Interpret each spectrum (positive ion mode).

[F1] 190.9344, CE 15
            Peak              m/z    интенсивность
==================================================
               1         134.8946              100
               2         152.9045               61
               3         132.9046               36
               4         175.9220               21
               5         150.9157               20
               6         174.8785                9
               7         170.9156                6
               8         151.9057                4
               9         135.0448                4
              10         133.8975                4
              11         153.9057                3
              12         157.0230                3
Reads as inorganic or metal-containing ion. Confidence 0.80. It comes off at 142 s.

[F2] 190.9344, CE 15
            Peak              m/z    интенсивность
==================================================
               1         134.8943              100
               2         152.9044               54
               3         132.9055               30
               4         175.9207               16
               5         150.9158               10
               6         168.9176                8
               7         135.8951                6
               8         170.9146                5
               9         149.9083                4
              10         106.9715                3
Reads as inorganic or metal-containing ion. Confidence 0.80. It comes off at 146 s.

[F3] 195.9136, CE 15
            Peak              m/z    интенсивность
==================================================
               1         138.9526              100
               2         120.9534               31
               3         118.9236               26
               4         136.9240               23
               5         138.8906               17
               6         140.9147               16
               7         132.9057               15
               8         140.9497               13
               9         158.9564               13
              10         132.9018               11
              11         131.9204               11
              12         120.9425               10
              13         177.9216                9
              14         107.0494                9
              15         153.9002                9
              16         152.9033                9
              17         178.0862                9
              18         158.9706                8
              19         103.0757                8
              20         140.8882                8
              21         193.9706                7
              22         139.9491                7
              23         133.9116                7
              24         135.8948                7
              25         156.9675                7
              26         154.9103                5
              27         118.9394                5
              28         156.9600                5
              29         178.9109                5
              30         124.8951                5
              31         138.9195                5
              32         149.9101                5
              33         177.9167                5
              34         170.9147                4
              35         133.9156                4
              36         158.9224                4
No formula scored well. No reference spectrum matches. It comes off at 139 s.

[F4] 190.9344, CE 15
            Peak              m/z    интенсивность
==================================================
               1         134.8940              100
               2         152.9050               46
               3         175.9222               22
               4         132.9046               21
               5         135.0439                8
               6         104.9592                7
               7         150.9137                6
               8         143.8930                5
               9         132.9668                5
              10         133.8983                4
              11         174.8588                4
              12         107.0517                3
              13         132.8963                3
Reads as inorganic or metal-containing ion. Confidence 0.80. It comes off at 150 s.

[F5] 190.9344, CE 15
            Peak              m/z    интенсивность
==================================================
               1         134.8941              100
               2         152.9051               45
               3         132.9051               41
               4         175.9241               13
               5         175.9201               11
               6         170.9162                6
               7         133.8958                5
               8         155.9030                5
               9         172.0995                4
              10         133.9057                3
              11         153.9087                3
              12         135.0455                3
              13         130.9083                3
Reads as inorganic or metal-containing ion. Confidence 0.80. It comes off at 137 s.

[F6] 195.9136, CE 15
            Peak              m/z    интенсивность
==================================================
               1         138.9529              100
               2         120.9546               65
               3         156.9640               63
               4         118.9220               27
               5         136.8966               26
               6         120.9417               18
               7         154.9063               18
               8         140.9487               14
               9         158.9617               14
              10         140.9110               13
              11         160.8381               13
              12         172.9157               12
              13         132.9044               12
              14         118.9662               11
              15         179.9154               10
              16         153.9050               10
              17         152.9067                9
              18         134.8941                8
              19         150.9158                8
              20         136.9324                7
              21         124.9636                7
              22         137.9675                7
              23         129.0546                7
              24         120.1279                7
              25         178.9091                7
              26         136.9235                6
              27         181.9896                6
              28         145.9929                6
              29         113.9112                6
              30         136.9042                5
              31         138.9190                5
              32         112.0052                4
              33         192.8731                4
Mass differences fit C2H2O to 153.9050. No formula scored well. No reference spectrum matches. It comes off at 147 s.

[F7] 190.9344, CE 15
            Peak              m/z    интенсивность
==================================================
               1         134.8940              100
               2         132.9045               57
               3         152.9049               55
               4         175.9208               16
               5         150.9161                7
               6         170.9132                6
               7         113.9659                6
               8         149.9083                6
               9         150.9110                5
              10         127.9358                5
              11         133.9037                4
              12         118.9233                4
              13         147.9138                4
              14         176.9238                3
Reads as inorganic or metal-containing ion. Confidence 0.80. It comes off at 147 s.

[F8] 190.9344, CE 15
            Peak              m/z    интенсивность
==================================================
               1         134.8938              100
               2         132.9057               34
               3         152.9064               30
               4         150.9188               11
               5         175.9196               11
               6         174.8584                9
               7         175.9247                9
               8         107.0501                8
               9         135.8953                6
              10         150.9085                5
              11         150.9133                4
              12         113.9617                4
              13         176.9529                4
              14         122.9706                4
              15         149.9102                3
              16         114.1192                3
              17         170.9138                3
Reads as inorganic or metal-containing ion. Confidence 0.80. It comes off at 152 s.

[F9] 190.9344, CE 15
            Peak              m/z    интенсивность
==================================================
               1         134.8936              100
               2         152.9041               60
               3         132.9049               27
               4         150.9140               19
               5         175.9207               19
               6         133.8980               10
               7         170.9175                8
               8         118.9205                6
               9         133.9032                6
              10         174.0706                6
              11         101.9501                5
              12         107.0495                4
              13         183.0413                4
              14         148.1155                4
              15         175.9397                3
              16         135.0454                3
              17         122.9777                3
Reads as inorganic or metal-containing ion. Confidence 0.80. It comes off at 155 s.

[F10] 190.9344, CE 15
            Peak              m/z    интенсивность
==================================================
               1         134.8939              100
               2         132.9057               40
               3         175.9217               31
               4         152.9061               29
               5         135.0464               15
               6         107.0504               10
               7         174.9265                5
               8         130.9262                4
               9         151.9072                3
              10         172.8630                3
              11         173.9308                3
Reads as inorganic or metal-containing ion. Confidence 0.80. It comes off at 154 s.

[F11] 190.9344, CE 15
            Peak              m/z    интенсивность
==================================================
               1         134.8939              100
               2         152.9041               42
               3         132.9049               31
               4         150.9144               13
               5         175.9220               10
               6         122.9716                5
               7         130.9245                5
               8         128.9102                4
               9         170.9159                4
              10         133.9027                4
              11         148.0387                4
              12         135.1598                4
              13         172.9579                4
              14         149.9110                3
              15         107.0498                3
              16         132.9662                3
Reads as inorganic or metal-containing ion. Confidence 0.80. It comes off at 160 s.

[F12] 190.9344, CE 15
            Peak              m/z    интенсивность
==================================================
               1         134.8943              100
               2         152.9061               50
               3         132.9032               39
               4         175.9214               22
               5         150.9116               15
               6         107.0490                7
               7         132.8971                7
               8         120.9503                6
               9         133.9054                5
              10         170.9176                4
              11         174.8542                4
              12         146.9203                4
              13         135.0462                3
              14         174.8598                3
Reads as inorganic or metal-containing ion. Confidence 0.80. It comes off at 162 s.

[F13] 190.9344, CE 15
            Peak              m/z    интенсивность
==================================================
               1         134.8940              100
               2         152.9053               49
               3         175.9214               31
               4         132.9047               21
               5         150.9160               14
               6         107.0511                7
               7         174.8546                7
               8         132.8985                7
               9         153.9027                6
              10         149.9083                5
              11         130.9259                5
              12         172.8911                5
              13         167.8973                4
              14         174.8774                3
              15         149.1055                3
Reads as inorganic or metal-containing ion. Confidence 0.80. It comes off at 157 s.

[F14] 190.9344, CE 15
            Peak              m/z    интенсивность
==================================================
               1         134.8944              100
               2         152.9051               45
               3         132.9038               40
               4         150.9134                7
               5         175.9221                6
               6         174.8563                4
Reads as inorganic or metal-containing ion. Confidence 0.80. It comes off at 144 s.

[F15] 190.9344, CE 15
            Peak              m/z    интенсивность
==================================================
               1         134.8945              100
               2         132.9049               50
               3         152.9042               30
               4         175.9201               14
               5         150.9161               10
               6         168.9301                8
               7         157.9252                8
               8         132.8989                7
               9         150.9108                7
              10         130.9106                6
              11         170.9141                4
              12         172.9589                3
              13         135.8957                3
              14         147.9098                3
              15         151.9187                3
Reads as inorganic or metal-containing ion. Confidence 0.80. It comes off at 139 s.

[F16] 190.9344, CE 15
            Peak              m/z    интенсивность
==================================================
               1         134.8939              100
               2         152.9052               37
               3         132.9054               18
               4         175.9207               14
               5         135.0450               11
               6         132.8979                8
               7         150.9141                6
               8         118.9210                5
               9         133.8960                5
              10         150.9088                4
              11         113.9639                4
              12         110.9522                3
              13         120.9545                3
Reads as inorganic or metal-containing ion. Confidence 0.80. It comes off at 136 s.

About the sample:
MS platform: Waters SYNAPT G2-S
